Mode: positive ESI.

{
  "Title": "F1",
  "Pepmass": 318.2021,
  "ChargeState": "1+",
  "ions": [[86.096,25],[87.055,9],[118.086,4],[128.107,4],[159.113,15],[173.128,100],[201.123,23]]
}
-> Tentatively Ser-Val-Leu, CC(C)CC(NC(=O)C(NC(=O)C(N)CO)C(C)C)C(=O)O or a related isomer (C14H27N3O5, [M+H]+). (p = 0.51). It comes off at 1.8 min.
Ranked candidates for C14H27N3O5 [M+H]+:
  Ser-Val-Ile, CCC(C)C(NC(=O)C(NC(=O)C(N)CO)C(C)C)C(=O)O: 20%
  Ser-Val-Leu, CC(C)CC(NC(=O)C(NC(=O)C(N)CO)C(C)C)C(=O)O: 15%
  Ser-Leu-Val, CC(C)CC(NC(=O)C(N)CO)C(=O)NC(C(=O)O)C(C)C: 7%
  other: 58%
Fragment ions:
  86.096 = C5H12N+
  87.055 = C3H7N2O+
  118.086 = C5H12NO2+
  128.107 = C7H14NO+
  159.113 = C7H15N2O2+
  173.128 = C8H17N2O2+
  201.123 = C9H17N2O3+

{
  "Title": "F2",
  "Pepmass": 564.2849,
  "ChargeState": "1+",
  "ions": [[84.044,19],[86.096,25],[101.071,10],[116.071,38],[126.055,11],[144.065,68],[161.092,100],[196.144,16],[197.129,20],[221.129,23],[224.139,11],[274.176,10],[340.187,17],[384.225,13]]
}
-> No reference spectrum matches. No confident formula. Fragments with one fitting formula: 161.092 C6H13N2O3+, 144.065 C6H10NO3+, 116.071 C5H10NO2+, 101.071 C4H9N2O+, 86.096 C5H12N+, 84.044 C4H6NO+. Commonly read as 86.096 (leucine or isoleucine immonium), 84.044 (glutamate or glutamine fragment), though other structures fit. It comes off at 1.7 min.

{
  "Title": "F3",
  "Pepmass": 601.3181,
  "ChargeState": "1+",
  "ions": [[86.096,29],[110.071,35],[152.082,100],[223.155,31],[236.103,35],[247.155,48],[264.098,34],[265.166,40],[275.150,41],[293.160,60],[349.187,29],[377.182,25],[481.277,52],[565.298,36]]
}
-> Tentative composition C26H45N6O10+. (p = 0.56). It comes off at 1.7 min.
Fragment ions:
  86.096 = C5H12N+
  110.071 = C5H8N3+
  152.082 = C7H10N3O+
  223.155 = C11H19N4O+
  236.103 = C11H14N3O3+
  264.098 = C12H14N3O4+
  565.298 = C26H41N6O8+ (2 H2O lost)

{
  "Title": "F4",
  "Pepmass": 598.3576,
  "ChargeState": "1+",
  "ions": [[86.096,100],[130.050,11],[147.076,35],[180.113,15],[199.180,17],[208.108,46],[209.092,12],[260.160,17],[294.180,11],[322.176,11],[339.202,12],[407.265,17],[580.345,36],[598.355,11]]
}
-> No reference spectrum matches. Formula candidates: C30H49N5NaO6+ (100% of fragment height). Precursor loses H2O to 580.345. Fragments with one fitting formula: 147.076 C5H11N2O3+, 130.050 C5H8NO3+, 86.096 C5H12N+. Commonly read as 86.096 (leucine or isoleucine immonium), though other structures fit. It comes off at 1.9 min.

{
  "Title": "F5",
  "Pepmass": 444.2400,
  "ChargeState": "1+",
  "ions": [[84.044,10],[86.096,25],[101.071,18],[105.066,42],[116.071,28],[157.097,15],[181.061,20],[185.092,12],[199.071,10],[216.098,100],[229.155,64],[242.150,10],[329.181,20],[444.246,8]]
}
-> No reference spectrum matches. No confident formula. Fragments with one fitting formula: 116.071 C5H10NO2+, 105.066 C3H9N2O2+, 101.071 C4H9N2O+, 86.096 C5H12N+, 84.044 C4H6NO+. Commonly read as 86.096 (leucine or isoleucine immonium), though other structures fit. It comes off at 1.7 min.

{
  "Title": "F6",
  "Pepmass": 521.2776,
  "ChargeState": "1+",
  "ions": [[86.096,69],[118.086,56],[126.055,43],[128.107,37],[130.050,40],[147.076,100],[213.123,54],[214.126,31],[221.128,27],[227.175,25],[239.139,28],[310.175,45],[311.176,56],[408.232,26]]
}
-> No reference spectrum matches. No confident formula. Fragments with one fitting formula: 147.076 C5H11N2O3+, 130.050 C5H8NO3+, 118.086 C5H12NO2+, 86.096 C5H12N+. Commonly read as 86.096 (leucine or isoleucine immonium), though other structures fit. It comes off at 1.9 min.

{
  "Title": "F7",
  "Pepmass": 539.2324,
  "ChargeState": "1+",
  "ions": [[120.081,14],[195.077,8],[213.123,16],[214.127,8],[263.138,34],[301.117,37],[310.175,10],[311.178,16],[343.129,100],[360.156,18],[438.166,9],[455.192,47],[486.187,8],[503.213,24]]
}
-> Tentative composition C24H35N4O10+. (p = 0.56). It comes off at 1.8 min.
Ranked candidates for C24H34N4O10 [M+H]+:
  NC(=O)CC(NCC(=O)C(O)C(O)C(O)CO)C(=O)N1CCCC1C(=O)NC(Cc1ccccc1)C(=O)O (in silico): 11%
  other: 89%
Fragment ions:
  120.081 = C8H10N+
  195.077 = C9H11N2O3+
  213.123 = C10H17N2O3+
  263.138 = C14H19N2O3+
  301.117 = C16H17N2O4+
  310.175 = C15H24N3O4+
  343.129 = C18H19N2O5+
  360.156 = C18H22N3O5+
  438.166 = C23H24N3O6+
  486.187 = C24H28N3O8+ (2 H2O + NH3 lost)
  503.213 = C24H31N4O8+ (2 H2O lost)

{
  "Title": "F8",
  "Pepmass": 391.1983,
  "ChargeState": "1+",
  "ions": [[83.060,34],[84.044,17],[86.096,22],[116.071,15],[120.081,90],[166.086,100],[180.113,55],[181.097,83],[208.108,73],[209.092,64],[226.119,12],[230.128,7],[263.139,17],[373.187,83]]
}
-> Tentatively Gln-Pro-Phe, NC(=O)CCC(N)C(=O)N1CCCC1C(=O)NC(Cc1ccccc1)C(=O)O or a related isomer (C19H26N4O5, [M+H]+). (p = 0.51). It comes off at 1.8 min.
Ranked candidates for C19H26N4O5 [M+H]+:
  Gln-Phe-Pro, NC(=O)CCC(N)C(=O)NC(Cc1ccccc1)C(=O)N1CCCC1C(=O)O: 11%
  Gln-Pro-Phe, NC(=O)CCC(N)C(=O)N1CCCC1C(=O)NC(Cc1ccccc1)C(=O)O: 6%
  other: 83%
Fragment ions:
  83.060 = C4H7N2+
  84.044 = C4H6NO+
  86.096 = C5H12N+
  116.071 = C5H10NO2+
  120.081 = C8H10N+
  166.086 = C9H12NO2+
  180.113 = C9H14N3O+
  181.097 = C9H13N2O2+
  208.108 = C10H14N3O2+
  209.092 = C10H13N2O3+
  226.119 = C10H16N3O3+
  230.128 = C13H16N3O+
  263.139 = C14H19N2O3+
  373.187 = C19H25N4O4+ (H2O lost)

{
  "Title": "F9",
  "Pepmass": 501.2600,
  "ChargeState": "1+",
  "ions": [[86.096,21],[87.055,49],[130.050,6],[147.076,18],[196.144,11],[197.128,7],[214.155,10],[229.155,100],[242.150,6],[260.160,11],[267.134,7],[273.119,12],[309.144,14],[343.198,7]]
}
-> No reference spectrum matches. No confident formula. Fragments with one fitting formula: 147.076 C5H11N2O3+, 130.050 C5H8NO3+, 87.055 C3H7N2O+, 86.096 C5H12N+. Commonly read as 86.096 (leucine or isoleucine immonium), though other structures fit. It comes off at 1.7 min.

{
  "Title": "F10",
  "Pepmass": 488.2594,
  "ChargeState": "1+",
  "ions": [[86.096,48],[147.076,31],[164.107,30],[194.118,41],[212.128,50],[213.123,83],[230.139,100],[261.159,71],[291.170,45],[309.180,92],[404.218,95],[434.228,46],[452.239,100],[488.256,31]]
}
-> Likely formula C22H37N3O9 ([M+H]+, ion C22H38N3O9+). (p = 0.84). It comes off at 1.8 min.
Ranked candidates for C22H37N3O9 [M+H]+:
  CC(C)CC(NCC(=O)C(O)C(O)C(O)CO)C(=O)N1CCCC1C(=O)N1CCCC1C(=O)O (in silico): 9%
  CCC(C)C(NCC(=O)C(O)C(O)C(O)CO)C(=O)N1CCCC1C(=O)N1CCCC1C(=O)O (in silico): 5%
  other: 86%
Fragment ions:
  86.096 = C5H12N+
  147.076 = C5H11N2O3+
  164.107 = C10H14NO+
  194.118 = C11H16NO2+
  212.128 = C11H18NO3+
  213.123 = C10H17N2O3+
  230.139 = C11H20NO4+
  261.159 = C15H21N2O2+
  291.170 = C16H23N2O3+
  309.180 = C16H25N2O4+
  404.218 = C21H30N3O5+ (CH8O4 lost)
  434.228 = C22H32N3O6+ (3 H2O lost)
  452.239 = C22H34N3O7+ (2 H2O lost)
  488.256 = precursor

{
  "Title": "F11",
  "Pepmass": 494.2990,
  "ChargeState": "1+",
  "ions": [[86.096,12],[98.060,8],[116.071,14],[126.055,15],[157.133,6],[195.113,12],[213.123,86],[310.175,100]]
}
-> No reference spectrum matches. No confident formula. Fragments with one fitting formula: 116.071 C5H10NO2+, 86.096 C5H12N+. It comes off at 1.8 min.

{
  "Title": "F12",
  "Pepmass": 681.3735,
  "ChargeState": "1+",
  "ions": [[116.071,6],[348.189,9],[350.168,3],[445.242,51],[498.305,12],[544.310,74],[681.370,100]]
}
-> Tentative composition C32H50N8NaO7+. (p = 0.61). It comes off at 1.6 min.
Ranked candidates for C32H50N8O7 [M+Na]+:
  CCC(C)C(N)C(=O)N1CCCC1C(=O)N1CCCC1C(=O)N1CCCC1C(=O)NC(C(=O)NC(Cc1cnc[nH]1)C(=O)O)C(C)C (in silico): 8%
  CC(C)CC(N)C(=O)N1CCCC1C(=O)N1CCCC1C(=O)N1CCCC1C(=O)NC(C(=O)NC(Cc1cnc[nH]1)C(=O)O)C(C)C (in silico): 6%
  other: 86%
Fragment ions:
  116.071 = C5H10NO2+
  681.370 = precursor

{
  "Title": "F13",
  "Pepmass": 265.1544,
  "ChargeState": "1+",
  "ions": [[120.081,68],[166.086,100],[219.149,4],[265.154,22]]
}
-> Tentatively 2-(5-aminopentanoylamino)-3-phenylpropanoic acid, NCCCCC(=O)NC(Cc1ccccc1)C(=O)O or a related isomer (C14H20N2O3, [M+H]+). Class: Carboxylic acids and derivatives. (p = 0.51). It comes off at 1.7 min.
Ranked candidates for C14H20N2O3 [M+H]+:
  2-(5-aminopentanoylamino)-3-phenylpropanoic acid, NCCCCC(=O)NC(Cc1ccccc1)C(=O)O: 24%
  2-(4-aminopentanoylamino)-3-phenylpropanoic acid, CC(N)CCC(=O)NC(Cc1ccccc1)C(=O)O: 11%
  2-[(4-amino-2-methylbutanoyl)amino]-3-phenylpropanoic acid, CC(CCN)C(=O)NC(Cc1ccccc1)C(=O)O: 4%
  other: 61%
Fragment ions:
  120.081 = C8H10N+
  166.086 = C9H12NO2+ (C5H9NO lost)
  219.149 = C13H19N2O+ (CH2O2 lost)
  265.154 = precursor

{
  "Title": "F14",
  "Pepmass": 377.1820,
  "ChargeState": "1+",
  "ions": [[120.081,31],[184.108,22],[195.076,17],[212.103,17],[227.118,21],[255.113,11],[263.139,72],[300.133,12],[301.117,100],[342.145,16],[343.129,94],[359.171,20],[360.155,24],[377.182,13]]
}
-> Tentatively Asn-Pro-Phe, NC(=O)CC(N)C(=O)N1CCCC1C(=O)NC(Cc1ccccc1)C(=O)O or a related isomer (C18H24N4O5, [M+H]+). (p = 0.60). It comes off at 1.9 min.
Ranked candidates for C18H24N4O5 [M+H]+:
  Asn-Pro-Phe, NC(=O)CC(N)C(=O)N1CCCC1C(=O)NC(Cc1ccccc1)C(=O)O: 60%
  other: 40%
Fragment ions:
  120.081 = C8H10N+
  184.108 = C8H14N3O2+
  195.076 = C9H11N2O3+
  212.103 = C9H14N3O3+
  227.118 = C14H15N2O+
  255.113 = C15H15N2O2+
  263.139 = C14H19N2O3+
  300.133 = C16H18N3O3+ (C2H7NO2 lost)
  301.117 = C16H17N2O4+ (C2H8N2O lost)
  342.145 = C18H20N3O4+ (H2O + NH3 lost)
  359.171 = C18H23N4O4+ (H2O lost)
  360.155 = C18H22N3O5+ (NH3 lost)
  377.182 = precursor

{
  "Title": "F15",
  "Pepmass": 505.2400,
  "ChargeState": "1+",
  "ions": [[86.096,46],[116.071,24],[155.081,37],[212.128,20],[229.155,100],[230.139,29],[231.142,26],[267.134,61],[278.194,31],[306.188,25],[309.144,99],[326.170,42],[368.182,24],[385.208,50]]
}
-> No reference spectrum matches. Formula candidates: C23H41N2O6S2+ (100% of fragment height). Fragments with one fitting formula: 116.071 C5H10NO2+, 86.096 C5H12N+. Commonly read as 86.096 (leucine or isoleucine immonium), though other structures fit. It comes off at 1.9 min.

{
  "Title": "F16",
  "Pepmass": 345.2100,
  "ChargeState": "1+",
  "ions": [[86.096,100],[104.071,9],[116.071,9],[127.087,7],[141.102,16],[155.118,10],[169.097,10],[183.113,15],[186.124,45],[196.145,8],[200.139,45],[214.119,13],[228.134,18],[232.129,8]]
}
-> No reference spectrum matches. No confident formula. Fragments with one fitting formula: 116.071 C5H10NO2+, 104.071 C4H10NO2+, 86.096 C5H12N+. Commonly read as 86.096 (leucine or isoleucine immonium), though other structures fit. It comes off at 1.8 min.

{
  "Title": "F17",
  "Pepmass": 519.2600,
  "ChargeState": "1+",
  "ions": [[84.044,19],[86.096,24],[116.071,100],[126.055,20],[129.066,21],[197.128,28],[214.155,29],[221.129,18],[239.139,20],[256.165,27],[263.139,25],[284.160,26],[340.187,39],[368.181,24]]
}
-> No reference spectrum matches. Formula candidates: C29H35N4O5+ (95% of fragment height). Fragments with one fitting formula: 129.066 C5H9N2O2+, 116.071 C5H10NO2+, 86.096 C5H12N+, 84.044 C4H6NO+. Commonly read as 86.096 (leucine or isoleucine immonium), 84.044 (glutamate or glutamine fragment), though other structures fit. It comes off at 1.9 min.

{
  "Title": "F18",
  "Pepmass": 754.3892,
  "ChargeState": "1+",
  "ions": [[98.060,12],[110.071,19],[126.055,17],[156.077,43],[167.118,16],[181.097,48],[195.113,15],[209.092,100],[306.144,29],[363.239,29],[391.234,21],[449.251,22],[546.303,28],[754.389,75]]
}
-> Likely formula C36H51N9O9 ([M+H]+, ion C36H52N9O9+). (p = 0.76). It comes off at 1.8 min.
Ranked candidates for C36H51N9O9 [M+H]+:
  CC(C)C(NC(=O)C1CCCN1C(=O)C1CCCN1C(=O)C1CCCN1C(=O)C1CCCN1C(=O)C1CCC(=O)N1)C(=O)NC(Cc1cnc[nH]1)C(=O)O (in silico): 22%
  other: 78%
Fragment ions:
  98.060 = C5H8NO+
  110.071 = C5H8N3+
  126.055 = C6H8NO2+
  156.077 = C6H10N3O2+
  167.118 = C9H15N2O+
  181.097 = C9H13N2O2+
  195.113 = C10H15N2O2+
  209.092 = C10H13N2O3+
  306.144 = C15H20N3O4+
  754.389 = precursor

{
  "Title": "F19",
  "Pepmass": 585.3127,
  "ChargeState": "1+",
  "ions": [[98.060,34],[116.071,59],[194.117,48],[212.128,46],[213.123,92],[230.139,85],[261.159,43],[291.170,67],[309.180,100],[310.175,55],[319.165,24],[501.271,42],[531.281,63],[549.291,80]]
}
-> Likely formula C27H44N4O10 ([M+H]+, ion C27H45N4O10+). (p = 0.88). It comes off at 1.7 min.
Ranked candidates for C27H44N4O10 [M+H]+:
  CC(C)CC(NCC(=O)C(O)C(O)C(O)CO)C(=O)N1CCCC1C(=O)N1CCCC1C(=O)N1CCCC1C(=O)O (in silico): 11%
  CCC(C)C(NCC(=O)C(O)C(O)C(O)CO)C(=O)N1CCCC1C(=O)N1CCCC1C(=O)N1CCCC1C(=O)O (in silico): 3%
  other: 86%
Fragment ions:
  98.060 = C5H8NO+
  116.071 = C5H10NO2+
  194.117 = C11H16NO2+
  212.128 = C11H18NO3+
  213.123 = C10H17N2O3+
  230.139 = C11H20NO4+
  261.159 = C15H21N2O2+
  291.170 = C16H23N2O3+
  309.180 = C16H25N2O4+
  310.175 = C15H24N3O4+
  319.165 = C17H23N2O4+
  531.281 = C27H39N4O7+ (3 H2O lost)
  549.291 = C27H41N4O8+ (2 H2O lost)

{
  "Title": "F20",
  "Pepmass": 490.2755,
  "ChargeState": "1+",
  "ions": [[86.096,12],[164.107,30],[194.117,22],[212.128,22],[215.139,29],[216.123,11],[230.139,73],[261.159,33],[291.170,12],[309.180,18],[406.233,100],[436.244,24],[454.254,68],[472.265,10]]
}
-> Likely formula C22H39N3O9 ([M+H]+, ion C22H40N3O9+). Class: Carboxylic acids and derivatives. (p = 0.79). It comes off at 1.9 min.
Fragment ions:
  86.096 = C5H12N+
  164.107 = C10H14NO+
  194.117 = C11H16NO2+
  212.128 = C11H18NO3+
  215.139 = C10H19N2O3+
  216.123 = C10H18NO4+
  230.139 = C11H20NO4+
  261.159 = C15H21N2O2+
  309.180 = C16H25N2O4+
  406.233 = C21H32N3O5+ (CH8O4 lost)
  436.244 = C22H34N3O6+ (3 H2O lost)
  454.254 = C22H36N3O7+ (2 H2O lost)
  472.265 = C22H38N3O8+ (H2O lost)

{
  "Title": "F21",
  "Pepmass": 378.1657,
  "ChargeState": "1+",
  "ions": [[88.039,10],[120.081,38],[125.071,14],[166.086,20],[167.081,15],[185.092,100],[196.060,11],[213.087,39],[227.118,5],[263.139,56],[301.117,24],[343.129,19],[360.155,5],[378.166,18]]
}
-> Tentatively Asp-Pro-Phe, NC(CC(=O)O)C(=O)N1CCCC1C(=O)NC(Cc1ccccc1)C(=O)O or a related isomer (C18H23N3O6, [M+H]+). Class: Polypeptides. (p = 0.54). It comes off at 2.0 min.
Ranked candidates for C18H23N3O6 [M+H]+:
  Asp-Pro-Phe, NC(CC(=O)O)C(=O)N1CCCC1C(=O)NC(Cc1ccccc1)C(=O)O: 54%
  other: 46%
Fragment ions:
  88.039 = C3H6NO2+
  120.081 = C8H10N+
  125.071 = C6H9N2O+
  166.086 = C9H12NO2+
  167.081 = C8H11N2O2+
  185.092 = C8H13N2O3+
  196.060 = C9H10NO4+
  213.087 = C9H13N2O4+
  227.118 = C14H15N2O+
  263.139 = C14H19N2O3+
  301.117 = C16H17N2O4+ (C2H7NO2 lost)
  343.129 = C18H19N2O5+ (H2O + NH3 lost)
  360.155 = C18H22N3O5+ (H2O lost)
  378.166 = precursor

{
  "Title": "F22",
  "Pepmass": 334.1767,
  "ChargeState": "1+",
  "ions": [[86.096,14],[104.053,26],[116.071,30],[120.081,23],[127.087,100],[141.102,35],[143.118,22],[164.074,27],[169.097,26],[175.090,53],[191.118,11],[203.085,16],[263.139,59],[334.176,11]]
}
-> Tentative composition C17H24N3O4+. Another ion of the same compound would help confirm this. (p = 0.66). It comes off at 2.0 min.
Fragment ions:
  86.096 = C5H12N+
  116.071 = C5H10NO2+
  120.081 = C8H10N+
  127.087 = C6H11N2O+
  141.102 = C7H13N2O+
  143.118 = C7H15N2O+
  169.097 = C8H13N2O2+
  191.118 = C11H15N2O+
  203.085 = C16H11+
  263.139 = C14H19N2O3+ (C3H5NO lost)
  334.176 = precursor

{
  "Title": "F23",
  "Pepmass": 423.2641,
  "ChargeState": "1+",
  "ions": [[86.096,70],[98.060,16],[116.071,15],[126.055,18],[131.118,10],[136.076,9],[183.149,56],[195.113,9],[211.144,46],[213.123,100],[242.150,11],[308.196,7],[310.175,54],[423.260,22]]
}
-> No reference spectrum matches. Formula candidates: C26H35N2O3+ (76% of fragment height). Fragments with one fitting formula: 116.071 C5H10NO2+, 86.096 C5H12N+. Commonly read as 86.096 (leucine or isoleucine immonium), though other structures fit. It comes off at 1.7 min.

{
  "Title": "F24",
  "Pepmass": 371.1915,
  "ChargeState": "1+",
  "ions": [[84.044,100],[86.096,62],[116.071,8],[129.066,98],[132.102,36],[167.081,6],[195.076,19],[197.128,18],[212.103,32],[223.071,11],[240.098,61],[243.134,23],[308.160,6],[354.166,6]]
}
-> Likely formula C16H26N4O6 ([M+H]+, ion C16H27N4O6+). (p = 0.82). It comes off at 1.9 min.
Ranked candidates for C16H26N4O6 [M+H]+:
  CC(C)CC(NC(=O)C(CCC(N)=O)NC(=O)C1CCC(=O)N1)C(=O)O (in silico): 9%
  CCC(C)C(NC(=O)C(CCC(N)=O)NC(=O)C1CCC(=O)N1)C(=O)O (in silico): 3%
  other: 88%
Fragment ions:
  84.044 = C4H6NO+
  86.096 = C5H12N+
  116.071 = C5H10NO2+
  129.066 = C5H9N2O2+
  132.102 = C6H14NO2+
  167.081 = C8H11N2O2+
  195.076 = C9H11N2O3+
  197.128 = C10H17N2O2+
  212.103 = C9H14N3O3+
  223.071 = C10H11N2O4+
  240.098 = C10H14N3O4+
  243.134 = C11H19N2O4+
  308.160 = C15H22N3O4+ (CH5NO2 lost)
  354.166 = C16H24N3O6+ (NH3 lost)

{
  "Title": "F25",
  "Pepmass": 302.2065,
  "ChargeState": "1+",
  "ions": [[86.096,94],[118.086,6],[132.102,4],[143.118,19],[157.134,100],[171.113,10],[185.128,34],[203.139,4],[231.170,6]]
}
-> Tentatively Ala-Ile-Val, CCC(C)C(NC(=O)C(C)N)C(=O)NC(C(=O)O)C(C)C or a related isomer (C14H27N3O4, [M+H]+). (p = 0.58). It comes off at 1.8 min.
Ranked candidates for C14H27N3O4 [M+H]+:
  Ala-Ile-Val, CCC(C)C(NC(=O)C(C)N)C(=O)NC(C(=O)O)C(C)C: 58%
  Ala-Leu-Val, CC(C)CC(NC(=O)C(C)N)C(=O)NC(C(=O)O)C(C)C: 6%
  other: 36%
Fragment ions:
  86.096 = C5H12N+
  118.086 = C5H12NO2+
  132.102 = C6H14NO2+
  143.118 = C7H15N2O+
  157.134 = C8H17N2O+
  171.113 = C8H15N2O2+
  185.128 = C9H17N2O2+
  203.139 = C9H19N2O3+ (C5H9NO lost)
  231.170 = C11H23N2O3+ (C3H5NO lost)

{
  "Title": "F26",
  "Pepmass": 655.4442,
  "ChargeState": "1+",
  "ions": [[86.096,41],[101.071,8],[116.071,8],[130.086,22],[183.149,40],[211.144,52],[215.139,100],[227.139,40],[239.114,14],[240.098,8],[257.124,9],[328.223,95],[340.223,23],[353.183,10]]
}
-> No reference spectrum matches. Formula candidates: C35H64N2O7P+ (94% of fragment height). Fragments with one fitting formula: 116.071 C5H10NO2+, 101.071 C4H9N2O+, 86.096 C5H12N+. Commonly read as 86.096 (leucine or isoleucine immonium), though other structures fit. It comes off at 2.0 min.

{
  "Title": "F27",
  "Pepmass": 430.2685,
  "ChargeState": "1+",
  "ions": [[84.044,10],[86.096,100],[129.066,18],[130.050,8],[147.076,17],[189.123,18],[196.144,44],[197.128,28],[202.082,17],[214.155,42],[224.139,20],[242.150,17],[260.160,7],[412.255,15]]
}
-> Tentative composition C19H36N5O6+. A better scan would help confirm this. (p = 0.69). It comes off at 1.8 min.
Fragment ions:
  84.044 = C4H6NO+
  86.096 = C5H12N+
  129.066 = C5H9N2O2+
  130.050 = C5H8NO3+
  147.076 = C5H11N2O3+
  189.123 = C8H17N2O3+
  196.144 = C10H18N3O+
  197.128 = C10H17N2O2+
  202.082 = C7H12N3O4+
  214.155 = C10H20N3O2+
  224.139 = C11H18N3O2+
  242.150 = C11H20N3O3+
  260.160 = C11H22N3O4+
  412.255 = C19H34N5O5+ (H2O lost)

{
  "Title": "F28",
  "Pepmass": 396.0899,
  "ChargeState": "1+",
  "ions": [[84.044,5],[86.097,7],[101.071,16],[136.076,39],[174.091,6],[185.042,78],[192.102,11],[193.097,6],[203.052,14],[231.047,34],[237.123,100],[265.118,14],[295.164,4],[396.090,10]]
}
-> Likely formula C15H19NO10 ([M+Na]+, ion C15H19NNaO10+). (p = 0.88). It comes off at 2.0 min.
Ranked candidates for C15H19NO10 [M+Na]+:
  DIMBOA + O-Hex, COc1ccc2c(c1)OC(OC1OC(CO)C(O)C(O)C1O)C(=O)N2O: 30%
  COc1ccc2c(c1)OC(O)C(=O)N2OC1OC(CO)C(O)C(O)C1O: 17%
  COc1ccc2c(c1)ON(O)C(=O)C2OC1OC(CO)C(O)C(O)C1O: 6%
  O=C1C(OC2OC(CO)C(O)C(O)C2O)Oc2cc(CO)ccc2N1O: 6%
  other: 41%
Fragment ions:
  84.044 = C4H6NO+
  86.097 = C5H12N+
  136.076 = C8H10NO+
  174.091 = C11H12NO+
  185.042 = C6H10NaO5+
  192.102 = C11H14NO2+
  203.052 = C6H12NaO6+
  231.047 = C7H12NaO7+
  396.090 = precursor

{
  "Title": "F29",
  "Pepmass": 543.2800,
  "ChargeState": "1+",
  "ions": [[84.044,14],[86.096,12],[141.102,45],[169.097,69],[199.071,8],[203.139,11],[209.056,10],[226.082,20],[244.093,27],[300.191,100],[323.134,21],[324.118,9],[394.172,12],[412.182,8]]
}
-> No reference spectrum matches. No confident formula. Fragments with one fitting formula: 86.096 C5H12N+, 84.044 C4H6NO+. It comes off at 1.8 min.

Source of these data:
Species: Zea mays, Bacillus subtilis
Acquired on: Q-Exactive
Preparation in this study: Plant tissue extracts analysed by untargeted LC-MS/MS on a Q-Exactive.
Material: seed
Time: time point T4
Dataset: Corn Time Laps II
Repository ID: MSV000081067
